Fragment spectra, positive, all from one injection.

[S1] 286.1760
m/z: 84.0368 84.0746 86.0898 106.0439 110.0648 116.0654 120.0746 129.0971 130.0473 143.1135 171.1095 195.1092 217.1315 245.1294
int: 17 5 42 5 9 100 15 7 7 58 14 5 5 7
Best ion formula, uncertain: C13H24N3O4+. Some main peaks are unassigned, so the spectrum may be mixed. Eluted at 1.6 min.

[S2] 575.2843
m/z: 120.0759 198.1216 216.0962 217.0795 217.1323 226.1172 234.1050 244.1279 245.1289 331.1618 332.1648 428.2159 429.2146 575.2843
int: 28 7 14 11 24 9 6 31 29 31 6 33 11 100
ann: [C3H10N3O2+] - [C8H14N3O4+] [C6H11N5O4+•] [C13H17N2O+] [C10H16N3O3+] - [C10H18N3O4+] [C14H17N2O2+] - - - - [C27H39N6O8+ (precursor)]
[M+H]+ of C27H38N6O8; probably NC(=O)CCC(NC(=O)C1CCCN1C(=O)C1CCCN1C(=O)C(N)Cc1ccccc1)C(=O)NC(CO)C(=O)O or a near isomer. Class: Polypeptides. Eluted at 1.6 min.
Possible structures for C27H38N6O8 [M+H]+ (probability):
- NC(=O)CCC(NC(=O)C1CCCN1C(=O)C1CCCN1C(=O)C(N)Cc1ccccc1)C(=O)NC(CO)C(=O)O: 74%
- other: 26%

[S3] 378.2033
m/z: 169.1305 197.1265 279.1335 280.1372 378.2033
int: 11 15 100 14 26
ann: - [C10H17N2O2+ (loss of C9H11NO3)] [C14H19N2O4+ (loss of C5H9NO)] - [C19H28N3O5+ (precursor)]
[M+H]+ of C19H27N3O5; a weak lead is Val-Pro-Tyr, CC(C)C(N)C(=O)N1CCCC1C(=O)NC(Cc1ccc(O)cc1)C(=O)O or something close to it. Class: Carboxylic acids and derivatives. Eluted at 1.6 min.
Possible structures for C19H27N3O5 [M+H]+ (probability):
- Val-Pro-Tyr, CC(C)C(N)C(=O)N1CCCC1C(=O)NC(Cc1ccc(O)cc1)C(=O)O: 62%
- other: 38%

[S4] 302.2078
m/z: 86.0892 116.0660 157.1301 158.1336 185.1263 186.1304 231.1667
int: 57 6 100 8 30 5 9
Likely formula C14H27N3O4 ([M+H]+, ion C14H28N3O4+). Some main peaks are unassigned, so the spectrum may be mixed. Eluted at 1.6 min.

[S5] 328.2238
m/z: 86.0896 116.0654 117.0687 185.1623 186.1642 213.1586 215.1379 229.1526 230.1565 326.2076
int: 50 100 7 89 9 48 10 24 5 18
Ion formula C16H30N3O4+; adduct and structure open. This scan alone may not settle the call. Eluted at 1.7 min.

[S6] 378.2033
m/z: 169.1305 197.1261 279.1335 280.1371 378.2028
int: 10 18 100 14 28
ann: - - [C14H19N2O4+ (loss of C5H9NO)] - [C19H28N3O5+ (precursor)]
[M+H]+ of C19H27N3O5; a weak lead is Tyr-Val-Pro, CC(C)C(NC(=O)C(N)Cc1ccc(O)cc1)C(=O)N1CCCC1C(=O)O or something close to it. Class: Carboxylic acids and derivatives. This scan alone may not settle the call. Eluted at 1.7 min.
Possible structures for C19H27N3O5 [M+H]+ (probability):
- Tyr-Val-Pro, CC(C)C(NC(=O)C(N)Cc1ccc(O)cc1)C(=O)N1CCCC1C(=O)O: 57%
- Val-Tyr-Pro, CC(C)C(N)C(=O)NC(Cc1ccc(O)cc1)C(=O)N1CCCC1C(=O)O: 13%
- other: 30%

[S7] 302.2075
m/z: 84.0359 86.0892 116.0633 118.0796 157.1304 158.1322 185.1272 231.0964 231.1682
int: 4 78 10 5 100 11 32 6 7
Likely formula C14H27N3O4 ([M+H]+, ion C14H28N3O4+). Some main peaks are unassigned, so the spectrum may be mixed. Eluted at 1.7 min.

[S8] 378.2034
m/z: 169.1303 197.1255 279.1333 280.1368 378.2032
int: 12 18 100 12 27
ann: - - [C14H19N2O4+ (loss of C5H9NO)] - [C19H28N3O5+ (precursor)]
[M+H]+ of C19H27N3O5; a weak lead is Val-Pro-Tyr, CC(C)C(N)C(=O)N1CCCC1C(=O)NC(Cc1ccc(O)cc1)C(=O)O or something close to it. Eluted at 1.7 min.
Possible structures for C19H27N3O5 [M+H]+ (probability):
- Val-Pro-Tyr, CC(C)C(N)C(=O)N1CCCC1C(=O)NC(Cc1ccc(O)cc1)C(=O)O: 63%
- other: 37%

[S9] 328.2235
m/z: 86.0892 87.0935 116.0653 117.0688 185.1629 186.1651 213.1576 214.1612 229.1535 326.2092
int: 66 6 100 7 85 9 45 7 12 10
Ion formula C16H30N3O4+; adduct and structure open. This scan alone may not settle the call. Some main peaks are unassigned, so the spectrum may be mixed. Eluted at 1.7 min.

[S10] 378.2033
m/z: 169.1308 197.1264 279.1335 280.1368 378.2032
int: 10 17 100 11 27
ann: - [C10H17N2O2+ (loss of C9H11NO3)] [C14H19N2O4+ (loss of C5H9NO)] - [C19H28N3O5+ (precursor)]
[M+H]+ of C19H27N3O5; a weak lead is Val-Pro-Tyr, CC(C)C(N)C(=O)N1CCCC1C(=O)NC(Cc1ccc(O)cc1)C(=O)O or something close to it. Class: Carboxylic acids and derivatives. Eluted at 1.7 min.
Possible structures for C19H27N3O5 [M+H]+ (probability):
- Val-Pro-Tyr, CC(C)C(N)C(=O)N1CCCC1C(=O)NC(Cc1ccc(O)cc1)C(=O)O: 63%
- other: 37%

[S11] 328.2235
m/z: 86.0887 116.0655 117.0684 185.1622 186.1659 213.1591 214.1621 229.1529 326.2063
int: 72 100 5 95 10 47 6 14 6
Ion formula C16H30N3O4+; adduct and structure open. This scan alone may not settle the call. Some main peaks are unassigned, so the spectrum may be mixed. Eluted at 1.7 min.

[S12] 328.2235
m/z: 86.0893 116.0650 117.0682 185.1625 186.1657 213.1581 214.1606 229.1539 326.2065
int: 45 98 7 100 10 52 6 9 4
Ion formula C16H30N3O4+; adduct and structure open. This scan alone may not settle the call. Eluted at 1.7 min.

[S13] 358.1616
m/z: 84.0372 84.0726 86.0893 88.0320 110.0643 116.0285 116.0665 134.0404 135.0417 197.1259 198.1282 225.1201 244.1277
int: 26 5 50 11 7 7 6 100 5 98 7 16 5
Best ion formula, uncertain: C15H24N3O7+. This scan alone may not settle the call. Some main peaks are unassigned, so the spectrum may be mixed. Eluted at 1.7 min.

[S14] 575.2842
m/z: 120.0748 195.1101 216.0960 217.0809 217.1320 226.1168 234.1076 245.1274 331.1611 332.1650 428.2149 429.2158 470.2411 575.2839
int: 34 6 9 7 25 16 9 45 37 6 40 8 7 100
ann: - - - - [C13H17N2O+] [C10H16N3O3+] [C8H16N3O5+] [C14H17N2O2+] [C13H23N4O6+] - - - [C24H32N5O5+ (loss of C3H7NO3)] [C27H39N6O8+ (precursor)]
[M+H]+ of C27H38N6O8; probably NC(=O)CCC(NC(=O)C1CCCN1C(=O)C1CCCN1C(=O)C(N)Cc1ccccc1)C(=O)NC(CO)C(=O)O or a near isomer. Class: Polypeptides. Eluted at 1.7 min.
Possible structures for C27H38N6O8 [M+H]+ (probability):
- NC(=O)CCC(NC(=O)C1CCCN1C(=O)C1CCCN1C(=O)C(N)Cc1ccccc1)C(=O)NC(CO)C(=O)O: 74%
- other: 26%

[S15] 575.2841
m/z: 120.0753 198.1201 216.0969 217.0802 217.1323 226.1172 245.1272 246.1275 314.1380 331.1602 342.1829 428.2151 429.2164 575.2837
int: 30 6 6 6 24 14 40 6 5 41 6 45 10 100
ann: - - [C8H14N3O4+] [C8H13N2O5+] [C13H17N2O+] [C10H16N3O3+] [C14H17N2O2+] [C18H16N+] - [C13H23N4O6+] [C24H24NO+] - - [C27H39N6O8+ (precursor)]
[M+H]+ of C27H38N6O8; probably NC(=O)CCC(NC(=O)C1CCCN1C(=O)C1CCCN1C(=O)C(N)Cc1ccccc1)C(=O)NC(CO)C(=O)O or a near isomer. Class: Polypeptides. Eluted at 1.7 min.
Possible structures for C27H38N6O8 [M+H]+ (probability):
- NC(=O)CCC(NC(=O)C1CCCN1C(=O)C1CCCN1C(=O)C(N)Cc1ccccc1)C(=O)NC(CO)C(=O)O: 76%
- other: 24%

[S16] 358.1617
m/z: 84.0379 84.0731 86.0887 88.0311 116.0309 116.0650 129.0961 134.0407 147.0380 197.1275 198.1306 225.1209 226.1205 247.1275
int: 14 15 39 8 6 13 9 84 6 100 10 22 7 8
Ion formula C15H24N3O7+; adduct and structure open. This scan alone may not settle the call. Eluted at 1.7 min.

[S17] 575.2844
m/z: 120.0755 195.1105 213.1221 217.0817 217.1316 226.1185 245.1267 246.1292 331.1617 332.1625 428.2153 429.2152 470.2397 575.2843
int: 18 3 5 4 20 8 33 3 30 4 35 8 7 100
ann: [C3H10N3O2+] - [C10H17N2O3+] - - [C10H16N3O3+] [C14H17N2O2+] - - - - - [C24H32N5O5+ (loss of C3H7NO3)] [C27H39N6O8+ (precursor)]
[M+H]+ of C27H38N6O8; probably NC(=O)CCC(NC(=O)C1CCCN1C(=O)C1CCCN1C(=O)C(N)Cc1ccccc1)C(=O)NC(CO)C(=O)O or a near isomer. Class: Polypeptides. Eluted at 1.7 min.
Possible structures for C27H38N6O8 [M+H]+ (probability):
- NC(=O)CCC(NC(=O)C1CCCN1C(=O)C1CCCN1C(=O)C(N)Cc1ccccc1)C(=O)NC(CO)C(=O)O: 74%
- other: 26%

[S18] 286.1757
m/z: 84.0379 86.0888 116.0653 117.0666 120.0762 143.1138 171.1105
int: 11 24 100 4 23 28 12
Best ion formula, uncertain: C13H24N3O4+. Some main peaks are unassigned, so the spectrum may be mixed. Eluted at 1.7 min.

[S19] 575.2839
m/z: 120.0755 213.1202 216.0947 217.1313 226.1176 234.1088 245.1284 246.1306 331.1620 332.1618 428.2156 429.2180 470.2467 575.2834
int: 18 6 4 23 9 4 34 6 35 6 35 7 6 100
ann: [C3H10N3O2+] [C5H17N4O5+] - - [C10H16N3O3+] [C8H16N3O5+] [C14H17N2O2+] - - - - - [C22H36N3O8+ (loss of C5H3N3)] [C27H39N6O8+ (precursor)]
[M+H]+ of C27H38N6O8; probably NC(=O)CCC(NC(=O)C1CCCN1C(=O)C1CCCN1C(=O)C(N)Cc1ccccc1)C(=O)NC(CO)C(=O)O or a near isomer. Class: Polypeptides. Eluted at 1.7 min.
Possible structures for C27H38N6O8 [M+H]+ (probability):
- NC(=O)CCC(NC(=O)C1CCCN1C(=O)C1CCCN1C(=O)C(N)Cc1ccccc1)C(=O)NC(CO)C(=O)O: 75%
- other: 25%

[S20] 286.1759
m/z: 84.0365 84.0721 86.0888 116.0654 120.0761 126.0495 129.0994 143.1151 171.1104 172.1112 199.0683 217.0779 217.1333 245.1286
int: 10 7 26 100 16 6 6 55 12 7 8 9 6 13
Best ion formula, uncertain: C13H24N3O4+. Some main peaks are unassigned, so the spectrum may be mixed. Eluted at 1.8 min.

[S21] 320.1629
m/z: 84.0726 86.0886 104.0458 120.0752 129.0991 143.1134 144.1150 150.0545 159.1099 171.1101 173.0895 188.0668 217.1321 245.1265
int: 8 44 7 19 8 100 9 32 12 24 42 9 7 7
Ion formula C13H26N3O4S+; adduct and structure open. This scan alone may not settle the call. Some main peaks are unassigned, so the spectrum may be mixed. Eluted at 1.8 min.

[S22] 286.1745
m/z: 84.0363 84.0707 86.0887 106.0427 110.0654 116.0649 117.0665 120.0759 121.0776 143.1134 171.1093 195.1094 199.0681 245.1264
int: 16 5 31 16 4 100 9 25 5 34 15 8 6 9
Best ion formula, uncertain: C13H24N3O4+. Some main peaks are unassigned, so the spectrum may be mixed. Eluted at 1.8 min.

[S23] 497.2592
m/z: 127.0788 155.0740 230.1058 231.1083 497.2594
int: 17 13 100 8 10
ann: - - [C13H14N2O2+•] - [C23H37N4O8+ (precursor)]
Best ion formula, uncertain: C23H37N4O8+. This ion alone may not settle the call. Eluted at 1.8 min.

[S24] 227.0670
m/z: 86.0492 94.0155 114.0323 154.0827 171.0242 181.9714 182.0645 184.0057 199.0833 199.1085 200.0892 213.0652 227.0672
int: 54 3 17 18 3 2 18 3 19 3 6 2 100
Best ion formula, uncertain: C12H12NaO3+. This ion alone may not settle the call. Eluted at 2.8 min.

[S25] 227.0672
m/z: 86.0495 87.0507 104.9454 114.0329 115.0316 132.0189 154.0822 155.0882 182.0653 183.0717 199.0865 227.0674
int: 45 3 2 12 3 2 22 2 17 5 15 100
Best ion formula, uncertain: C12H12NaO3+. This ion alone may not settle the call. Some main peaks are unassigned, so the spectrum may be mixed. Eluted at 2.8 min.

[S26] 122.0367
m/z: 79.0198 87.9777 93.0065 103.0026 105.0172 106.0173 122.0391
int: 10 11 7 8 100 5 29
No confident match or formula. Eluted at 3.2 min.

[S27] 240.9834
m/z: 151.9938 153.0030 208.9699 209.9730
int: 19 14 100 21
Reads as inorganic or metal-containing ion. Eluted at 3.6 min.

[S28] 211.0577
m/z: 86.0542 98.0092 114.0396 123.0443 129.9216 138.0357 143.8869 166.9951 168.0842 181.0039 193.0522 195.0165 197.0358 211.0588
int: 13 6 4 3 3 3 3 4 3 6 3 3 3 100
Not annotated. Eluted at 3.9 min.

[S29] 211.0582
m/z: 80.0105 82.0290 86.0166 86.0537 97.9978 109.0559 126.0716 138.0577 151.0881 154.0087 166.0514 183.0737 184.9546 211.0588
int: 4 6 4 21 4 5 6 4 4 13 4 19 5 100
By mass alone: 82.0290 C4H4NO+. Eluted at 3.9 min.

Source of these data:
Source given for the study: Homo sapiens
Acquired on: maXis
Strain: Rothia aeria F0474
Material: culture supernatant
Extract: SPE, 100% methanol elution
Medium: tryptic soy broth
Method: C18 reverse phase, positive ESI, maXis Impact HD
Setting: aerobic
Study: HMP cultures full set
MassIVE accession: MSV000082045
